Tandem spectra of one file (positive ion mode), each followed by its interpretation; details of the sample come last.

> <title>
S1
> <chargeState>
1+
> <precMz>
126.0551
  (56.965, 0.025)
  (80.050, 0.073) <C5H6N+>
  (81.034, 0.067) <C5H5O+>
  (84.960, 0.509)
  (98.060, 0.016)
  (102.970, 0.067)
  (107.060, 0.013)
  (108.044, 0.410) <C6H6NO+>
  (109.029, 0.102) <C6H5O2+>
  (109.048, 0.028)
  (120.981, 0.014)
  (126.055, 1.000) <C6H8NO2+ precursor>
Interpretation: Ion C6H8NO2+, likely [M+H]+ of C6H7NO2; structure open. Likely class: Phenols. Confidence 0.96. Retention 9.0 min.
Chance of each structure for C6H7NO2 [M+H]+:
- 4-aminobenzene-1,3-diol, Nc1ccc(O)cc1O: 7%
- 4-Aminocatechol, Nc1ccc(O)c(O)c1: 7%
- 3-aminobenzene-1,2-diol, Nc1cccc(O)c1O: 7%
- 2-aminobenzene-1,3-diol, Nc1c(O)cccc1O: 5%
- aminohydroquinone, Nc1cc(O)ccc1O: 4%
- not listed: 70%

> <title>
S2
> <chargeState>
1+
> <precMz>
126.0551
  (55.055, 0.008)
  (56.965, 0.020)
  (70.066, 0.009)
  (80.050, 0.047) <C5H6N+>
  (81.034, 0.051) <C5H5O+>
  (81.070, 0.007)
  (84.960, 0.356)
  (98.060, 0.014)
  (102.970, 0.051)
  (107.060, 0.012)
  (108.044, 0.282) <C6H6NO+>
  (109.029, 0.061) <C6H5O2+>
  (109.048, 0.019)
  (120.981, 0.010)
  (126.055, 1.000) <C6H8NO2+ precursor>
Interpretation: Ion C6H8NO2+, likely [M+H]+ of C6H7NO2; structure open. Likely class: Phenols. Confidence 0.96. Retention 8.7 min.
Chance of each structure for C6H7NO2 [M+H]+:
- 4-aminobenzene-1,3-diol, Nc1ccc(O)cc1O: 7%
- 4-Aminocatechol, Nc1ccc(O)c(O)c1: 7%
- 3-aminobenzene-1,2-diol, Nc1cccc(O)c1O: 7%
- 2-aminobenzene-1,3-diol, Nc1c(O)cccc1O: 5%
- aminohydroquinone, Nc1cc(O)ccc1O: 4%
- not listed: 70%

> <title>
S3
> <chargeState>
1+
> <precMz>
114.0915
  (50.012, 0.011)
  (55.018, 0.034) <C3H3O+>
  (55.055, 0.014) <C4H7+>
  (55.935, 0.090)
  (57.034, 0.014) <C3H5O+>
  (58.066, 0.036) <C3H8N+>
  (59.050, 0.014) <C3H7O+>
  (67.030, 0.030)
  (67.055, 0.057) <C5H7+>
  (68.050, 0.052) <C4H6N+>
  (69.034, 0.039) <C4H5O+>
  (69.045, 0.033)
  (69.070, 0.111) <C5H9+>
  (70.065, 0.039) <C4H8N+>
  (71.049, 0.029) <C4H7O+>
  (72.045, 0.034) <C3H6NO+>
  (72.081, 0.029) <C4H10N+>
  (72.937, 0.209)
  (73.065, 0.014) <C4H9O+>
  (79.008, 0.014)
  (79.055, 0.065) <C6H7+>
  (85.065, 0.021) <C5H9O+>
  (86.060, 0.076) <C4H8NO+>
  (87.044, 0.026)
  (87.056, 0.026)
  (90.948, 0.052)
  (95.049, 0.012)
  (96.045, 0.057)
  (96.081, 0.042) <C6H10N+>
  (97.028, 0.019)
  (97.065, 0.046) <C6H9O+>
  (114.091, 1.000) <C6H12NO+ precursor>
Interpretation: Ion C6H12NO+, likely [M+H]+ of C6H11NO; structure open. Confidence 0.76. Retention 8.9 min.
Chance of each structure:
- Caprolactam, OC1=NCCCCC1 as [M+H]+: 27%
- Aminocaproic acid, NCCCCCC(=O)O as [M+H-H2O]+: 4%
- not listed: 69%

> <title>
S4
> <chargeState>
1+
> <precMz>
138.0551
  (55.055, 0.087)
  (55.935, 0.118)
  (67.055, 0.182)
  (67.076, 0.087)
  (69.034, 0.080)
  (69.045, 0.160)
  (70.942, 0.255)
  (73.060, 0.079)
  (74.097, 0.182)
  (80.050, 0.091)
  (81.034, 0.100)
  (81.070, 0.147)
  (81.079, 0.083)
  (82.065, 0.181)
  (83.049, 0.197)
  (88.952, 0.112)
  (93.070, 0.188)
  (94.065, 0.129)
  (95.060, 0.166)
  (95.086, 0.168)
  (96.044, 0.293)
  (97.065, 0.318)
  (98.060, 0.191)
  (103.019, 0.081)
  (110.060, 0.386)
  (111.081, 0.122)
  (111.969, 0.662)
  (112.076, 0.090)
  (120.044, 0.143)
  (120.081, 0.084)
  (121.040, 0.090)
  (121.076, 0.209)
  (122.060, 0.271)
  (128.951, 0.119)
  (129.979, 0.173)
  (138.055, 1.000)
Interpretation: Ion formula probably C7H8NO2+. Retention 8.8 min.

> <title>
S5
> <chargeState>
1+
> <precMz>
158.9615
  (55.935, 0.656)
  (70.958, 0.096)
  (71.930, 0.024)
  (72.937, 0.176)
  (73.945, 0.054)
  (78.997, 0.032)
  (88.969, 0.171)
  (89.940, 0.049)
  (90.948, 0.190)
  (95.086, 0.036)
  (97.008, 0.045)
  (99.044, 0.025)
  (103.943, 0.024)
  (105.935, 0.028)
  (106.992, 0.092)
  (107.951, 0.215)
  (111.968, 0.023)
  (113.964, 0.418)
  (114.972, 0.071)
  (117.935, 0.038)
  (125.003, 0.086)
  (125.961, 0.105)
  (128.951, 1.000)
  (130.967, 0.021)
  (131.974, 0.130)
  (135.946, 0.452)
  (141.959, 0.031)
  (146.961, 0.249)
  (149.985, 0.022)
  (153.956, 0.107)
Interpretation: Reads as inorganic or metal-containing ion. Confidence 0.80. Retention 9.0 min.

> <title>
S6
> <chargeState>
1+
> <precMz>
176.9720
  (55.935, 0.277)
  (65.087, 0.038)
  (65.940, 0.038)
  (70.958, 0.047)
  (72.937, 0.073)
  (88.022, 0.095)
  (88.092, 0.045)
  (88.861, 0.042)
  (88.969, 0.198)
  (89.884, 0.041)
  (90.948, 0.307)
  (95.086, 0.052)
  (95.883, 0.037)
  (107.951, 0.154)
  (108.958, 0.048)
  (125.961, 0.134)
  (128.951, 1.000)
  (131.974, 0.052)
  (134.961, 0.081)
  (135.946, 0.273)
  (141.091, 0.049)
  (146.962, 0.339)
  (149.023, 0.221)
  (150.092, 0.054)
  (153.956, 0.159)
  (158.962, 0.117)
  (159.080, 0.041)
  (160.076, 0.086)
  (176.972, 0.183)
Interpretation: Probably not a sample metabolite as such: iron adduct ion, FeC3H7NO4+. Confidence 0.92. Retention 8.8 min.

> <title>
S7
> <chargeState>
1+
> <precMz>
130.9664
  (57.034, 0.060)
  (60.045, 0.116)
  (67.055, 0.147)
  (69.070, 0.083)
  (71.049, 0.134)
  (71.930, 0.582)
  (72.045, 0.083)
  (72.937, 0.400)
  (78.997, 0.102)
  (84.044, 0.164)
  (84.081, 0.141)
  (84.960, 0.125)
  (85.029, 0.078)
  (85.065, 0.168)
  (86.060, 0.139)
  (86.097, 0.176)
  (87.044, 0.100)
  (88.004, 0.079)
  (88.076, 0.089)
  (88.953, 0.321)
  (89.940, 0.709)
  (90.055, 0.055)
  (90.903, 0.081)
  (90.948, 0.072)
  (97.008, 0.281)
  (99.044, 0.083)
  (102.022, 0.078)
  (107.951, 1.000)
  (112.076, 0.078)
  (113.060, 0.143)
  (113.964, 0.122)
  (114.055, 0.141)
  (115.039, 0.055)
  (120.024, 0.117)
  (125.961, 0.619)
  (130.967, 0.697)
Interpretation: Probably not a sample metabolite as such: iron adduct ion, FeC2H5NO2+. Confidence 0.97. Retention 9.0 min.

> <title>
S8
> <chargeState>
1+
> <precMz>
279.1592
  (57.070, 0.167) <C4H9+>
  (62.084, 0.050)
  (73.099, 0.063)
  (80.948, 0.111)
  (101.060, 0.062) <C5H9O2+>
  (102.941, 0.075)
  (105.070, 0.065) <C8H9+>
  (115.893, 0.062)
  (143.186, 0.070)
  (146.914, 0.069)
  (149.023, 1.000) <C8H5O3+>
  (150.019, 0.064)
  (150.027, 0.149)
  (174.117, 0.070)
  (201.091, 0.088) <C13H13O2+>
  (217.122, 0.060) <C14H17O2+>
  (264.740, 0.071)
Interpretation: Ion C16H23O4+, likely [M+H]+ of C16H22O4; structure open. Likely class: Benzene and substituted derivatives. Confidence 0.82. Retention 9.0 min.
Chance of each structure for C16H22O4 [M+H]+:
- Dibutyl phthalate, CCCCOC(=O)c1ccccc1C(=O)OCCCC: 17%
- O=C1CCC2(CC1)OOC1(O2)C2CC3CC(C2)CC1C3: 10%
- Diisobutyl phthalate, CC(C)COC(=O)c1ccccc1C(=O)OCC(C)C: 4%
- not listed: 69%

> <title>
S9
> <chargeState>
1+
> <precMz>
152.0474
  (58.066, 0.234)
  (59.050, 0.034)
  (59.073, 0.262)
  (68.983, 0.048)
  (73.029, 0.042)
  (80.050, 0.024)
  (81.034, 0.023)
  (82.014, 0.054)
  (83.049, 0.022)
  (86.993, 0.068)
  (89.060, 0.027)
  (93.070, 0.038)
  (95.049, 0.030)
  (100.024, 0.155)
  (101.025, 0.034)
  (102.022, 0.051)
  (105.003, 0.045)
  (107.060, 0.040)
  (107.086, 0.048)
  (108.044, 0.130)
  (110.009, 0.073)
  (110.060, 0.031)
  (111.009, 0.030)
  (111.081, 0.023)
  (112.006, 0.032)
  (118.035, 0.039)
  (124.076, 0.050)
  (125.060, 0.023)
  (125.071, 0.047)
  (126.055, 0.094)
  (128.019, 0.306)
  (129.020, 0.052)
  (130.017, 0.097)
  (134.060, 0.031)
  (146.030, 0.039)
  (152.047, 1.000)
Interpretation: Composition C6H11KNO+; not identified further. This ion alone may not settle the call. Retention 8.9 min.

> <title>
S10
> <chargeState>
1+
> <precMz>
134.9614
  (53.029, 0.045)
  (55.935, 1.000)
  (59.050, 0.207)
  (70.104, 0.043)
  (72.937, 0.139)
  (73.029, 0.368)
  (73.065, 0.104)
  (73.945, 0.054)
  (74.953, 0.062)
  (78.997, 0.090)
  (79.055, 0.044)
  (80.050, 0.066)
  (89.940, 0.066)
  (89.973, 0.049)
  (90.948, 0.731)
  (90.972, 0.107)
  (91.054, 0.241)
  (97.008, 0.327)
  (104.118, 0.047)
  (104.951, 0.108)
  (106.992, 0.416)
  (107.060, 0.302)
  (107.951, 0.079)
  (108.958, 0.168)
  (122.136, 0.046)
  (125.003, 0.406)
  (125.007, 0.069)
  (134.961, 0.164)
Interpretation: Probably not a sample metabolite as such: iron adduct ion, FeCH5NO3+. Confidence 0.97. Retention 8.9 min.

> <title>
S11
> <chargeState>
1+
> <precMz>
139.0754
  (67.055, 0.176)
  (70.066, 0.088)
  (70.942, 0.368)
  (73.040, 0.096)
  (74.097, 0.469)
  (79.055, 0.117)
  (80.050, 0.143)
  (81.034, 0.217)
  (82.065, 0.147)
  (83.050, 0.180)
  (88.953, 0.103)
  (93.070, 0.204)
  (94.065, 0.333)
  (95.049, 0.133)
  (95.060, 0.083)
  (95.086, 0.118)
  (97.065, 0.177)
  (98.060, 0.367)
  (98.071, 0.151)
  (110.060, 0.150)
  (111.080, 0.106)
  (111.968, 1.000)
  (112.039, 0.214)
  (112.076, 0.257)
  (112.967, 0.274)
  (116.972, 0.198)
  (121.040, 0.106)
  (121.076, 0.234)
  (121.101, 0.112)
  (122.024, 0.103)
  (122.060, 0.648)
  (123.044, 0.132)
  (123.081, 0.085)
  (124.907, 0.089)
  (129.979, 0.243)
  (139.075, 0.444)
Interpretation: Ion C8H11O2+, likely [M+H]+ of C8H10O2; structure open. Much of the strong signal is not assigned to this ion. Retention 9.1 min.

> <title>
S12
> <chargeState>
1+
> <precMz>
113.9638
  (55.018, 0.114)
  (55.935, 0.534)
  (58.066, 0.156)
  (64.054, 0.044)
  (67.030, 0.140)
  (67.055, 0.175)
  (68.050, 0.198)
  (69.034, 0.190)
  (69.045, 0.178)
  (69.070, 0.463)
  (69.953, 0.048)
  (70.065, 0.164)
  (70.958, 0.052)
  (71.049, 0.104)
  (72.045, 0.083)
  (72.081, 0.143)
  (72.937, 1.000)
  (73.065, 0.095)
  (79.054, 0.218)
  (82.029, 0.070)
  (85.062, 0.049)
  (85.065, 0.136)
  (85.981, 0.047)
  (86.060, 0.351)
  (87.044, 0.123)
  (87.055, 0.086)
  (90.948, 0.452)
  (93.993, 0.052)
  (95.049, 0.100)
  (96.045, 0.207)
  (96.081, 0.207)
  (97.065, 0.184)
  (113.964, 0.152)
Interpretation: Probably not a sample metabolite as such: iron adduct ion, FeC2H4NO+. This scan alone may not settle the call. Confidence 0.95. Retention 8.8 min.

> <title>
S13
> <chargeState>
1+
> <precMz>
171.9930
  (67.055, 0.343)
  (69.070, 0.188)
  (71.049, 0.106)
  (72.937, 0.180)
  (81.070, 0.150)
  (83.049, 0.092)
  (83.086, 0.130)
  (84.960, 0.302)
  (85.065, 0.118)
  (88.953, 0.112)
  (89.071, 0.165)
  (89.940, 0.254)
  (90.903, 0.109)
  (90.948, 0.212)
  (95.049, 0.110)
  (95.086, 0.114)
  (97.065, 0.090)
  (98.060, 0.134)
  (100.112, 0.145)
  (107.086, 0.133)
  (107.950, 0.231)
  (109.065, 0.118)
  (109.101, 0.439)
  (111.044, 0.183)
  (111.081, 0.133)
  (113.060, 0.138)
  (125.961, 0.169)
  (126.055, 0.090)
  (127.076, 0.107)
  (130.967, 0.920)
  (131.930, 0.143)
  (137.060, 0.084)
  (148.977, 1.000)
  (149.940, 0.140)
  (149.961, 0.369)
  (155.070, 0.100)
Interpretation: Probably not a sample metabolite as such: iron adduct ion, FeC4H8N2O2+. This scan alone may not settle the call. Confidence 0.95. Retention 8.9 min.

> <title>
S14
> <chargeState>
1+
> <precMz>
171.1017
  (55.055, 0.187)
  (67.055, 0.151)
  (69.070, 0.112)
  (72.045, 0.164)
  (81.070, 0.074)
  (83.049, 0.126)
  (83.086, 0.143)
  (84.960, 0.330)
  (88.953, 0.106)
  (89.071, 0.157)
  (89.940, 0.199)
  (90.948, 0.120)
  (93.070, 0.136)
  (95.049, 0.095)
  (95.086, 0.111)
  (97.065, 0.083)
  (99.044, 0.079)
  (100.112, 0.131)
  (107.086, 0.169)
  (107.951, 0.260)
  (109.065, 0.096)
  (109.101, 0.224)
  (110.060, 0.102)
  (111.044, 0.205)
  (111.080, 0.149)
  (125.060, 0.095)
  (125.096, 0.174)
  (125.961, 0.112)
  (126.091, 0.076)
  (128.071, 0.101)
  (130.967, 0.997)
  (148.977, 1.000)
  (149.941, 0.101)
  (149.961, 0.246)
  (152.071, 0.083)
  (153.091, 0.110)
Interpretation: Ion C9H15O3+, likely [M+H]+ of C9H14O3; structure open. Much of the strong signal is not assigned to this ion. Retention 8.9 min.

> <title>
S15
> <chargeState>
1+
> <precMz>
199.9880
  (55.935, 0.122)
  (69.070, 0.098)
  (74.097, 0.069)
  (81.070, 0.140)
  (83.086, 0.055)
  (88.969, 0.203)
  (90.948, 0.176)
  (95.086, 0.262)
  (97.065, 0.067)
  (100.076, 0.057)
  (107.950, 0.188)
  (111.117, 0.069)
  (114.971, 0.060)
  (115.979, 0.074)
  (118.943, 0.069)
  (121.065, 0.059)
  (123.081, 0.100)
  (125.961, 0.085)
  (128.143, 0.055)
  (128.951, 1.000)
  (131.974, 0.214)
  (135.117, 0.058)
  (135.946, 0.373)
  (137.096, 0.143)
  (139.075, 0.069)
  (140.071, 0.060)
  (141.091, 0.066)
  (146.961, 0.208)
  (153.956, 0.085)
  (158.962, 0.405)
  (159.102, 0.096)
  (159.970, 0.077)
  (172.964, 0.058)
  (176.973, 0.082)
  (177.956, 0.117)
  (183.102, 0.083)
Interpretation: Reads as inorganic or metal-containing ion. Confidence 0.80. Retention 9.0 min.

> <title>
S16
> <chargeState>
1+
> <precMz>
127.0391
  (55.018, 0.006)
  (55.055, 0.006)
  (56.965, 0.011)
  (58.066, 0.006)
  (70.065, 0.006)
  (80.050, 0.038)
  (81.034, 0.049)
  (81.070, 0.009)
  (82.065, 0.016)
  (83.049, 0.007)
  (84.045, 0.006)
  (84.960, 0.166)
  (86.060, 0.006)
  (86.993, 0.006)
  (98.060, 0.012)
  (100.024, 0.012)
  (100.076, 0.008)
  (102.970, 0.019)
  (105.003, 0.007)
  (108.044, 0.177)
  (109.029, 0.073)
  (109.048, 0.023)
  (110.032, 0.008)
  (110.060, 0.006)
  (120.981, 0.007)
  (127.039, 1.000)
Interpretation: Composition C6H7O3+; not identified further. Retention 9.1 min.

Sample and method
Organism or sample type: Homo sapiens
MS platform: Q Exactive
Material: human milk
